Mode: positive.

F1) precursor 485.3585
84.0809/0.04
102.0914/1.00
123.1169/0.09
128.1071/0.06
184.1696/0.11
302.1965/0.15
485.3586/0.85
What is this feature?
Fragment formulas: 302.1965 C15H28NO5+, 184.1696 C11H22NO+, 102.0914 C5H12NO+. [M+H]+ of C26H48N2O6, probably CC1(C)CC(OC(=O)CCC(=O)OC2CC(C)(C)N(CCO)C(C)(C)C2)CC(C)(C)N1CCO. Class: Piperidines. tR 113 s.
Structure candidates for C26H48N2O6 [M+H]+, most likely first: CC1(C)CC(OC(=O)CCC(=O)OC2CC(C)(C)N(CCO)C(C)(C)C2)CC(C)(C)N1CCO: 0.72 | CCON1C(C)(C)CC(OC(=O)CCC(=O)OC2CC(C)(C)N(OCC)C(C)(C)C2)CC1(C)C: 0.04 | something else: 0.24

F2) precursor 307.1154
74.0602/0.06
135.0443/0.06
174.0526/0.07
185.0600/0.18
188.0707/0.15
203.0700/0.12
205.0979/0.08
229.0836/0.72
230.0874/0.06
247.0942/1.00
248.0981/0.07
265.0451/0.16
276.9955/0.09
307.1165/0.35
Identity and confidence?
Precursor loses C2H4O2 to 247.0942. Peaks explained: 247.0942 C12H16NaO4+, 229.0836 C12H14NaO3+. C14H20NaO6+; most likely C14H20O6 as [M+Na]+. No structure assigned. tR 101 s.

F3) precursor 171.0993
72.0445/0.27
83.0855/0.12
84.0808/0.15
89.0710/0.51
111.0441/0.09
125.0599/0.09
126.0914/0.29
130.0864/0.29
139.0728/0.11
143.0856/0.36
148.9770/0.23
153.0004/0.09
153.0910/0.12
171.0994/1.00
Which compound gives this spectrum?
Precursor loses CH4O to 139.0728. Ion formula probably C5H11N6O+. This spectrum alone may not be enough to confirm it. tR 97 s.

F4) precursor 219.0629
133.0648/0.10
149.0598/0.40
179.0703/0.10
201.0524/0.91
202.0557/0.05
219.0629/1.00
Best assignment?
Precursor loses H2O to 201.0524. C10H12NaO4+; most likely C10H12O4 as [M+Na]+. No structure assigned. A better scan would help confirm this. tR 103 s.

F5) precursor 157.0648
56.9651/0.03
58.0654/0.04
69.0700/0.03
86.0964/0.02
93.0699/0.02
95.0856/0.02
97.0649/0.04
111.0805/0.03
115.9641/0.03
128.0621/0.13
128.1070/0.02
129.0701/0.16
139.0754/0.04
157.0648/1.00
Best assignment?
Precursor loses CO to 129.0701. Small ions: 129.0701 C10H9+, 95.0856 C7H11+, 93.0699 C7H9+. No confident formula. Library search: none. tR 100 s.

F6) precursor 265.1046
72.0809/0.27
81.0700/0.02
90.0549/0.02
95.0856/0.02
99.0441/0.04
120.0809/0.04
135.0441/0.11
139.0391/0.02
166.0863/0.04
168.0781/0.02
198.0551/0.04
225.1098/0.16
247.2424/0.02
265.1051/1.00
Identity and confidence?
Small ions: 120.0809 C8H10N+, 99.0441 C5H7O2+, 72.0809 C4H10N+. Often a marker: 120.0809 (phenylalanine immonium); isomers are possible. No confident formula. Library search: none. tR 107 s.

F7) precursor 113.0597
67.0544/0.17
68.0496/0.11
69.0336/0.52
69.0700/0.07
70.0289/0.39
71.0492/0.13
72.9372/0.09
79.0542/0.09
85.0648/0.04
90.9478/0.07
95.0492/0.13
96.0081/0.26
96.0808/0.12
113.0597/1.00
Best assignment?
Precursor loses H2O to 95.0492, C2H2O to 71.0492, CO2 to 69.0700, CH2O2 to 67.0544. Peaks explained: 95.0492 C6H7O+, 85.0648 C5H9O+, 71.0492 C4H7O+, 69.0700 C5H9+, 69.0336 C4H5O+, 67.0544 C5H7+. Composition C6H9O2+; not identified further. tR 105 s.

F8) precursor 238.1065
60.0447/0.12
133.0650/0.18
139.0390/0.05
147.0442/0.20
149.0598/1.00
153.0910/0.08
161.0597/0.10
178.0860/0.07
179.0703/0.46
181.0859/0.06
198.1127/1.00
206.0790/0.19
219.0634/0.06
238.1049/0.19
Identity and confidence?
Precursor loses C3H9NO2 to 147.0442. C12H16NO4+; most likely C12H15NO4 as [M+H]+. No structure assigned. A better scan would help confirm this. tR 112 s.

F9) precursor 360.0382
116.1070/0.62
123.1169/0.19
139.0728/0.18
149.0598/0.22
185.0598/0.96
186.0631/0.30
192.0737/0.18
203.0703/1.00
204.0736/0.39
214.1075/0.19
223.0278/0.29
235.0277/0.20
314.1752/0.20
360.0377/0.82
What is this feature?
Small ions: 123.1169 C9H15+, 116.1070 C6H14NO+. No confident formula. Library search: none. tR 110 s.

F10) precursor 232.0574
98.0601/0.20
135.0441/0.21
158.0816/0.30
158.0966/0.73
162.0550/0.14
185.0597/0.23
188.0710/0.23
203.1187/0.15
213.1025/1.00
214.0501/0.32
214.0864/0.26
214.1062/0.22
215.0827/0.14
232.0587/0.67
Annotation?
Ion formula probably C10H11NNaO4+. A better scan would help confirm this. tR 107 s.

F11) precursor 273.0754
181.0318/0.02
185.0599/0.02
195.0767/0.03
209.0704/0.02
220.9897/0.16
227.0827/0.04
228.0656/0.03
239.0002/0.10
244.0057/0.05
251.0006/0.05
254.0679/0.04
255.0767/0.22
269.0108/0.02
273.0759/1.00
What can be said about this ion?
Ion formula probably C15H13O5+. A better scan would help confirm this. tR 103 s.

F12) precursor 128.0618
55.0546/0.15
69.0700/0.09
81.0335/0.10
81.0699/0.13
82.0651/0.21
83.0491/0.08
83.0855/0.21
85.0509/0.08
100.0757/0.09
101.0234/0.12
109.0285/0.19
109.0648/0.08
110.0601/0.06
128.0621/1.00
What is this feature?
No confident formula. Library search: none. tR 110 s.

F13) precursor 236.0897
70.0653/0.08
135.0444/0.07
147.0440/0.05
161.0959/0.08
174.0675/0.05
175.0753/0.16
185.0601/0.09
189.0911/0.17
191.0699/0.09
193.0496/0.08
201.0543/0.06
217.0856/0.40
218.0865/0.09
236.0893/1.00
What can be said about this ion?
Composition C10H15NNaO4+; not identified further. This ion alone may not settle the call. tR 100 s.

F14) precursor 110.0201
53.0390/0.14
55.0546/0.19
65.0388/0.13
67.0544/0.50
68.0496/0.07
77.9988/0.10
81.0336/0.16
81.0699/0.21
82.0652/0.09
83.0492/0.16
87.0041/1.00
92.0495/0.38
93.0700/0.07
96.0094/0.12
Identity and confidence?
Small ions: 65.0388 C5H5+. No confident formula. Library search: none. tR 102 s.

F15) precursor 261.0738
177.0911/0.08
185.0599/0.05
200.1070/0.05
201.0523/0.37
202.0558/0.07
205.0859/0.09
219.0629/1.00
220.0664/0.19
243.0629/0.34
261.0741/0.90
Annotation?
Reads as calcium adduct ion (CaC6H18N2O5Na+). tR 106 s.

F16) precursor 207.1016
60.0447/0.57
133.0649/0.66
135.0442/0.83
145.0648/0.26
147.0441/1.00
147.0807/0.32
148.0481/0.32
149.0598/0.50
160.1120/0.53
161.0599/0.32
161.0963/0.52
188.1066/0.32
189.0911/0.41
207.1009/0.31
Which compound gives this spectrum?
Precursor loses H2O to 189.0911, CH2O2 to 161.0963, C2H6O to 161.0599, C2H4O2 to 147.0807. Small ions: 60.0447 C2H6NO+. No confident formula. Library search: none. tR 110 s.

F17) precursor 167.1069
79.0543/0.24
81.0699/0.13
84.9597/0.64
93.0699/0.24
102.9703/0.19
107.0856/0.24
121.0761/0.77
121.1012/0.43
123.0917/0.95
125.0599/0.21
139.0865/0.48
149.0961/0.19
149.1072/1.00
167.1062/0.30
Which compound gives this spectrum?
Precursor loses H2O to 149.0961, C3H6 to 125.0599, C2H4O2 to 107.0856. Main product ions: 107.0856 C8H11+, 93.0699 C7H9+, 79.0543 C6H7+. C10H15O2+; most likely C10H14O2 as [M+H]+. No structure assigned. Much of the strong signal is not assigned to this ion. tR 100 s.

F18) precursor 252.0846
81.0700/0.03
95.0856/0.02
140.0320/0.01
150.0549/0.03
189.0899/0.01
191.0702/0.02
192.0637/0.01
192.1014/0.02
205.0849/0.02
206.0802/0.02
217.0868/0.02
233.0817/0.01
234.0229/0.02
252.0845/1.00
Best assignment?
Precursor loses CH2O2 to 206.0802, C2H4O2 to 192.0637. Composition C10H15NNaO5+; not identified further. This ion alone may not settle the call. tR 114 s.

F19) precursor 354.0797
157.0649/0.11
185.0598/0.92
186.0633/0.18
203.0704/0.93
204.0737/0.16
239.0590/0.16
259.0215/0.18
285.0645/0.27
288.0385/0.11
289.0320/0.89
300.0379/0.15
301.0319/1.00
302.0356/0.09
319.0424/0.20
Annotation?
Reads as calcium adduct ion (CaC13H20N3O4S+). tR 98 s.

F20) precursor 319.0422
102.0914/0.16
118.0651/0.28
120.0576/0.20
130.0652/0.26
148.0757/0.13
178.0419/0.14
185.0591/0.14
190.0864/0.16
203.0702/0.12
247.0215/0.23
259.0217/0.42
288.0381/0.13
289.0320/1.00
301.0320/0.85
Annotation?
Likely metal adduct ion. tR 100 s.

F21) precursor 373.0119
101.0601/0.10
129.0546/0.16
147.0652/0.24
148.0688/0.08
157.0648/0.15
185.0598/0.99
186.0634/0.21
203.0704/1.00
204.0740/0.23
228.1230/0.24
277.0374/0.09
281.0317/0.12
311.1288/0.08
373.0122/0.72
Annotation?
C13H16Cl2KN2O4+; most likely C13H16Cl2N2O4 as [M+K]+. No structure assigned. This ion alone may not settle the call. tR 100 s.

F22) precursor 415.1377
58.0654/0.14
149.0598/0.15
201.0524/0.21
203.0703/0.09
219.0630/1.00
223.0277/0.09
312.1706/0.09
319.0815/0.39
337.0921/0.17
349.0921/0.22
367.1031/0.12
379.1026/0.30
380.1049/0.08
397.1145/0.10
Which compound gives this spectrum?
Small ions: 58.0654 C3H8N+. No confident formula. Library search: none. tR 112 s.

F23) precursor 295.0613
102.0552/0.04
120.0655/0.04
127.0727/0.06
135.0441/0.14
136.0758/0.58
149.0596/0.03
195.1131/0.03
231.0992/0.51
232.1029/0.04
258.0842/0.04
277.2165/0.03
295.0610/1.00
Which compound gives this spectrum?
Small ions: 136.0758 C8H10NO+, 120.0655 C4H10NO3+, 102.0552 C4H8NO2+. Often a marker: 136.0758 (tyrosine immonium); isomers are possible. No confident formula. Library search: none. tR 109 s.

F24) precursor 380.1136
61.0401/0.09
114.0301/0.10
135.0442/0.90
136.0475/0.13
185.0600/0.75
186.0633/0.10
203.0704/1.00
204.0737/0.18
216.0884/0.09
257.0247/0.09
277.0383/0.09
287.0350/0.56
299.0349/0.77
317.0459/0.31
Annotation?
No confident formula. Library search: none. tR 98 s.

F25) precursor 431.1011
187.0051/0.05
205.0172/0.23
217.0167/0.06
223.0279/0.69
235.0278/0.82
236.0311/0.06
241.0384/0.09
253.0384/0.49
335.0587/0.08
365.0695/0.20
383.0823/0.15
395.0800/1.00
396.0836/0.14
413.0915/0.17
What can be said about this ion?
Precursor loses H2O to 413.0915, 2 H2O to 395.0800. No confident formula. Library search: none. tR 114 s.

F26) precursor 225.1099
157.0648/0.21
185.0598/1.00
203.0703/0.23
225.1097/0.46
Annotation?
Composition C10H18NaO4+; not identified further. This ion alone may not settle the call. Much of the strong signal is not assigned to this ion. tR 106 s.

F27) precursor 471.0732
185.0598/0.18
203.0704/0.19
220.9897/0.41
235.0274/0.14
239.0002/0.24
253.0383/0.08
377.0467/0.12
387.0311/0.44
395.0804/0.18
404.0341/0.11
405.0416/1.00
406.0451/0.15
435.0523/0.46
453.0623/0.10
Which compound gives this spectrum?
Likely metal adduct ion. tR 102 s.

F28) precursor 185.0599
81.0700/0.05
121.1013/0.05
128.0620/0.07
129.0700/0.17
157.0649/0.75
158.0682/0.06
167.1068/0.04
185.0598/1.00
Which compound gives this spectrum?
Precursor loses CO to 157.0649. Fragment formulas: 157.0649 C11H9O+, 129.0700 C10H9+. C12H9O2+; most likely C12H8O2 as [M+H]+. No structure assigned. tR 97 s.

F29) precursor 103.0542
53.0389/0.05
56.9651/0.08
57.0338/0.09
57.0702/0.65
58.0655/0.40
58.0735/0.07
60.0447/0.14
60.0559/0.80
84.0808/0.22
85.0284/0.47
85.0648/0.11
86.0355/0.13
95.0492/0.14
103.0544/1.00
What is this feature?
Small ions: 53.0389 C4H5+. No confident formula. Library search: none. tR 111 s.

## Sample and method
Sample origin: Alternaria
Instrument: Q Exactive
Method: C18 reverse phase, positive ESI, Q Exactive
Material: fungal culture extract
Time: 3 weeks
Extract: ethyl acetate
Project: Chemical and Genetic Fungal Diversity
